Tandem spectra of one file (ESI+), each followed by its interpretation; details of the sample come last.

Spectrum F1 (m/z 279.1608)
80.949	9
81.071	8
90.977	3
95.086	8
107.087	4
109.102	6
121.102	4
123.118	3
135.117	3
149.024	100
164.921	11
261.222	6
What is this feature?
Ion C16H23O4+, likely [M+H]+ of C16H22O4; structure open. Likely class: Benzene and substituted derivatives. Estimated probability 0.87. The spectrum may be mixed. It comes off at 1258 s. CE 25.
Peaks: 149.024: C8H5O3+ (C8H18O lost); 121.102: C9H13+ (C7H10O4 lost); 109.102: C8H13+ (C8H10O4 lost); 95.086: C7H11+ (C9H12O4 lost); 81.071: C6H9+ (C10H14O4 lost)
Structure candidates for C16H22O4 [M+H]+, most likely first: Dibutyl phthalate, CCCCOC(=O)c1ccccc1C(=O)OCCCC 11%; Diisobutyl phthalate, CC(C)COC(=O)c1ccccc1C(=O)OCC(C)C 4%; Octyl hydrogen phthalate, CCCCCCCCOC(=O)c1ccccc1C(=O)O 4%; 2-O-butan-2-yl 1-O-butyl benzene-1,2-dicarboxylate, CCCCOC(=O)c1ccccc1C(=O)OC(C)CC 3%; something else 78%

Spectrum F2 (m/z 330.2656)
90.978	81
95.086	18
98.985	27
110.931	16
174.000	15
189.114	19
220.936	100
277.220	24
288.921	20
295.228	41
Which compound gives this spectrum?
Ion formula probably C18H36NO4+. Some main peaks are unassigned, so the spectrum may be mixed. It comes off at 1259 s. CE 25.

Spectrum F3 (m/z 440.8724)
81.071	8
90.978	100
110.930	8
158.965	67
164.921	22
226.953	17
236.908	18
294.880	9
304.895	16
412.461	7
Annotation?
Reads as inorganic or metal-containing ion. Estimated probability 0.80. It comes off at 1258 s. CE 25.

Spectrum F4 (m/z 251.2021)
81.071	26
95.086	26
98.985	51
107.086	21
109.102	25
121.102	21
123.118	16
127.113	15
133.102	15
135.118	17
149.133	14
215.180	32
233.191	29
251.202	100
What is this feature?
The ion is C16H27O2+. Estimated probability 1.00. It comes off at 1261 s. CE 25.
Peaks: 251.202: C16H27O2+ precursor; 233.191: C16H25O+ (H2O lost); 149.133: C11H17+ (C5H10O2 lost); 135.118: C10H15+ (C6H12O2 lost); 133.102: C10H13+ (C6H14O2 lost); 127.113: C8H15O+ (C8H12O lost); 123.118: C9H15+ (C7H12O2 lost); 121.102: C9H13+ (C7H14O2 lost); 109.102: C8H13+ (C8H14O2 lost); 107.086: C8H11+ (C8H16O2 lost); 95.086: C7H11+ (C9H16O2 lost); 81.071: C6H9+ (C10H18O2 lost)

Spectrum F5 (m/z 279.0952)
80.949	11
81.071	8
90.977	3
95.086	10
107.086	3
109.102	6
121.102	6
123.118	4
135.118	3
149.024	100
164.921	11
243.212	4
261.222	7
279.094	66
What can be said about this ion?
Ion formula probably C18H16OP+. A better scan would help confirm this. Some main peaks are unassigned, so the spectrum may be mixed. The spectrum may be mixed. It comes off at 1263 s. CE 25.

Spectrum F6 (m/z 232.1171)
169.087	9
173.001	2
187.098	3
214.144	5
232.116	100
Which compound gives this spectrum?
Ion formula probably C8H19NNaO5+. This ion alone may not settle the call. It comes off at 1258 s. CE 25.

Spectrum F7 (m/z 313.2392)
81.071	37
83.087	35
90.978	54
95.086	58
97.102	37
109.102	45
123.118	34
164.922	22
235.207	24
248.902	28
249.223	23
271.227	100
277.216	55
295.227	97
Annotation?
The ion is C18H33O4+. Estimated probability 0.93. The spectrum may be mixed. It comes off at 1262 s. CE 25.
Peaks: 249.223: C17H29O+ (CH2O2 + H2O lost); 235.207: C16H27O+ (C2H6O3 lost); 123.118: C9H15+ (C9H18O4 lost); 109.102: C8H13+; 97.102: C7H13+; 95.086: C7H11+; 83.087: C6H11+; 81.071: C6H9+

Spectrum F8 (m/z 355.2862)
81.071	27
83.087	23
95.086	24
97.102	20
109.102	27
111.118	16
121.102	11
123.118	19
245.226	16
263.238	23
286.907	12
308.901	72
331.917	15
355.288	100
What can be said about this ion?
The ion is C21H39O4+. Estimated probability 0.99. It comes off at 1261 s. CE 25.
Peaks: 355.288: C21H39O4+ precursor; 123.118: C9H15+; 121.102: C9H13+; 111.118: C8H15+; 109.102: C8H13+; 97.102: C7H13+; 95.086: C7H11+; 83.087: C6H11+; 81.071: C6H9+

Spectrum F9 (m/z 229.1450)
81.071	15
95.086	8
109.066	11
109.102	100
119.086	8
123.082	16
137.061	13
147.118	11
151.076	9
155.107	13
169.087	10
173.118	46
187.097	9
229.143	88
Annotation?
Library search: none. Formula candidates: C12H21O4+ 0.51. Top candidate: [M+H]+ of C12H20O4. If C12H21O4+: assigned ions: 173.118 C9H17O3+, 169.087 C9H13O3+, 155.107 C9H15O2+, 151.076 C9H11O2+, 147.118 C11H15+, 123.082 C8H11O+, 119.086 C9H11+, 109.102 C8H13+, 109.066 C7H9O+, 95.086 C7H11+, 81.071 C6H9+. It comes off at 1263 s. CE 25.

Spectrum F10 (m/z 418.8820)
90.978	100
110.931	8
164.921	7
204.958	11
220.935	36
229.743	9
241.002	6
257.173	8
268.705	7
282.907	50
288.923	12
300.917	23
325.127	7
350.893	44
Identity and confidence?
Reads as inorganic or metal-containing ion. Estimated probability 0.80. It comes off at 1257 s. CE 25.

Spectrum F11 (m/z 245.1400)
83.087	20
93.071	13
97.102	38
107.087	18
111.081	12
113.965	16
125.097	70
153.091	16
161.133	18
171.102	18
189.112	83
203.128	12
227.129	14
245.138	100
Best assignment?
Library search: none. Formula: undetermined. Precursor loses C6H10O5 to 83.087. By mass alone: 125.097 C8H13O+, 111.081 C7H11O+, 107.087 C8H11+, 97.102 C7H13+, 93.071 C7H9+, 83.087 C6H11+. It comes off at 1263 s. CE 25.

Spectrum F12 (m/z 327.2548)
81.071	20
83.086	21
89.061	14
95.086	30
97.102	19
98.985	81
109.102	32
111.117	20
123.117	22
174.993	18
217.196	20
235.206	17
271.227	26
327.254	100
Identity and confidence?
The ion is C19H35O4+. A better scan would help confirm this. Estimated probability 0.95. It comes off at 1258 s. CE 25.
Peaks: 327.254: C19H35O4+ precursor; 123.117: C9H15+; 111.117: C8H15+; 109.102: C8H13+; 97.102: C7H13+; 95.086: C7H11+; 83.086: C6H11+; 81.071: C6H9+

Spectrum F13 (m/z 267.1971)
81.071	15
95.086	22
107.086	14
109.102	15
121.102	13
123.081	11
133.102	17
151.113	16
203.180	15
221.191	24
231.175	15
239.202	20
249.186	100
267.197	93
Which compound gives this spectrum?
The ion is C16H27O3+. Estimated probability 1.00. It comes off at 1261 s. CE 25.
Peaks: 267.197: C16H27O3+ precursor; 239.202: C15H27O2+ (CO lost); 221.191: C15H25O+ (CH2O2 lost); 151.113: C10H15O+ (C6H12O2 lost); 133.102: C10H13+ (C6H14O3 lost); 123.081: C8H11O+ (C8H16O2 lost); 121.102: C9H13+ (C7H14O3 lost); 109.102: C8H13+ (C8H14O3 lost); 107.086: C8H11+ (C8H16O3 lost); 95.086: C7H11+ (C9H16O3 lost); 81.071: C6H9+ (C10H18O3 lost)

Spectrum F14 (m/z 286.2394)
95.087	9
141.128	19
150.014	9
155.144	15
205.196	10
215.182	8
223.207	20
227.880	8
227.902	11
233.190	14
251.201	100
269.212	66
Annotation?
Ion C16H32NO3+, likely [M+NH4]+ of C16H28O3; structure open. It comes off at 1257 s. CE 25.

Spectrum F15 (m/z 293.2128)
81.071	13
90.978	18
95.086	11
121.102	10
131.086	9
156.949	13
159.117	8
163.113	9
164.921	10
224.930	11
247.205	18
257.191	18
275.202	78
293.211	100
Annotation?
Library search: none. Formula: undetermined. By mass alone: 121.102 C9H13+, 95.086 C7H11+, 81.071 C6H9+. It comes off at 1262 s. CE 25.

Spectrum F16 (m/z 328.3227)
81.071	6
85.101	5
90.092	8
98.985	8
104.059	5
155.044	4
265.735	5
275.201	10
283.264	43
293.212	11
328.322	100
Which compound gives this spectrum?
Ion formula probably C20H42NO2+. The call may need more than this one scan. The spectrum may be mixed. It comes off at 1262 s. CE 25.

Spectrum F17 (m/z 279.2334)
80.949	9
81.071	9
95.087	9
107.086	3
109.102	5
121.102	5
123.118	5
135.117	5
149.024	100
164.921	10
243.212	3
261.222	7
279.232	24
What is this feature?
The ion is C18H31O2+. Some main peaks are unassigned, so the spectrum may be mixed. The spectrum may be mixed. It comes off at 1259 s. CE 25.

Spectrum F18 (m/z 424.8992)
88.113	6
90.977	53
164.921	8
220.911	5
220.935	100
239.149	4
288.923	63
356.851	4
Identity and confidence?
Reads as inorganic or metal-containing ion. A better scan would help confirm this. Estimated probability 0.78. It comes off at 1260 s. CE 25.

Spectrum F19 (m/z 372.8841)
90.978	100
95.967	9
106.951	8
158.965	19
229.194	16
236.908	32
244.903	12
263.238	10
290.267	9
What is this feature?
Reads as inorganic or metal-containing ion. Estimated probability 0.80. It comes off at 1262 s. CE 25.

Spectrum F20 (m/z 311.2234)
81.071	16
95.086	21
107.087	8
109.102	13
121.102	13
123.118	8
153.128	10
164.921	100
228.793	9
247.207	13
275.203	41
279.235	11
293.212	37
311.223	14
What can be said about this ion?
The ion is C18H31O4+. It comes off at 1261 s. CE 25.

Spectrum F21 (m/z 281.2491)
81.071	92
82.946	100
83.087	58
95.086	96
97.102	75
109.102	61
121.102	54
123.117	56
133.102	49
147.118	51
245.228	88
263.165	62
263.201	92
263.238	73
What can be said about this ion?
The ion is C18H33O2+. Estimated probability 1.00. The spectrum may be mixed. It comes off at 1259 s. CE 25.
Peaks: 263.238: C18H31O+ (H2O lost); 245.228: C18H29+ (2 H2O lost); 147.118: C11H15+ (C7H18O2 lost); 133.102: C10H13+ (C8H20O2 lost); 123.117: C9H15+ (C9H18O2 lost); 121.102: C9H13+ (C9H20O2 lost); 109.102: C8H13+ (C10H20O2 lost); 97.102: C7H13+ (C11H20O2 lost); 95.086: C7H11+ (C11H22O2 lost); 83.087: C6H11+ (C12H22O2 lost); 81.071: C6H9+

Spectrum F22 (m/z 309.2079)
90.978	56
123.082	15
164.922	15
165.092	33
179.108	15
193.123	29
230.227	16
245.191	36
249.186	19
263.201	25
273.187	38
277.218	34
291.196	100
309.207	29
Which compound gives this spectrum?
The ion is C18H29O4+. It comes off at 1263 s. CE 25.

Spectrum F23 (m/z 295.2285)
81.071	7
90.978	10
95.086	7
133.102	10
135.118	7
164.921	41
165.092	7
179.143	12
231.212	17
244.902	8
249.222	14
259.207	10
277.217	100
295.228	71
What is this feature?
The ion is C18H31O3+. It comes off at 1259 s. CE 25.

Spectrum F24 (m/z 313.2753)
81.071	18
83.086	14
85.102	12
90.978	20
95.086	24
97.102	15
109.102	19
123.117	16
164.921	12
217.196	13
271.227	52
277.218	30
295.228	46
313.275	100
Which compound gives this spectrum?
The ion is C19H37O3+. May be an in-source fragment. The spectrum may be mixed. It comes off at 1260 s. CE 25.

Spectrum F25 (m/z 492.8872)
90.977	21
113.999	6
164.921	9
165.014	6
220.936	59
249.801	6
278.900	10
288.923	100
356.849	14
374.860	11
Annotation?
Reads as inorganic or metal-containing ion. Estimated probability 0.80. It comes off at 1260 s. CE 25.

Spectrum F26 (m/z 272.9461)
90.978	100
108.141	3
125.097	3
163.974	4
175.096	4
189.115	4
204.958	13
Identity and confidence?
Reads as inorganic or metal-containing ion. Estimated probability 0.80. It comes off at 1263 s. CE 25.

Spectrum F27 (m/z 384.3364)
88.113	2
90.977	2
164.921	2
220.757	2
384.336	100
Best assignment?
The ion is C27H43O+. The selected precursor is its M+1 isotope peak. It comes off at 1257 s. CE 25.

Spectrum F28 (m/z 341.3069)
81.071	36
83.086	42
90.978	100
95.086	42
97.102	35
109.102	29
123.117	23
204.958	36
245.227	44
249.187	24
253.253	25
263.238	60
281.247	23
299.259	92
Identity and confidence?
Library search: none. Formula: undetermined. By mass alone: 123.117 C9H15+, 109.102 C8H13+, 97.102 C7H13+, 95.086 C7H11+, 83.086 C6H11+, 81.071 C6H9+. It comes off at 1262 s. CE 25.

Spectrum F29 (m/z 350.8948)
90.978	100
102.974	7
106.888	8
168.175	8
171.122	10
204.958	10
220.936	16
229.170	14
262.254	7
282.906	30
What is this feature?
Reads as inorganic or metal-containing ion. Estimated probability 0.80. It comes off at 1259 s. CE 25.

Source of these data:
Organism: Mus musculus
Mass spectrometer: Thermo Q Exactive Plus Orbitrap
Study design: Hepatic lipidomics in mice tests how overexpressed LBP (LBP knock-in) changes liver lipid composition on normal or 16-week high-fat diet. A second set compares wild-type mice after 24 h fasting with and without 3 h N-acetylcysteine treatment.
Time: 16 weeks
Treatment: normal diet
Method: positive mode, reversed phase C18
Material: liver
Genotype: wild type
Title: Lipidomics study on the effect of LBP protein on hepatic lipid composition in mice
